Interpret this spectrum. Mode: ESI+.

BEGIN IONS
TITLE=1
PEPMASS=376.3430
70.0291 15 C3H4NO+
284.2947 40 C18H38NO+ (C3H8O3 lost)
308.0003 7
328.3217 19 C20H42NO2+ (CH4O2 lost)
376.3441 100 C21H46NO4+ (precursor)
END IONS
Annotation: Best ion formula, uncertain: C21H46NO4+. This ion alone may not settle the call. Estimated probability 0.68. It comes off at 5.7 min. Collision energy 30.

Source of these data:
Sample origin: Chryseobacterium timonianum
Instrument: Thermo Orbitrap Exploris 120
Material: sterilized milk culture
Group: psychrophile
Method: positive ion mode
Strain: isolate C5
Treatment: psychrophilic isolate inoculated, 6.5 C for 10 days
This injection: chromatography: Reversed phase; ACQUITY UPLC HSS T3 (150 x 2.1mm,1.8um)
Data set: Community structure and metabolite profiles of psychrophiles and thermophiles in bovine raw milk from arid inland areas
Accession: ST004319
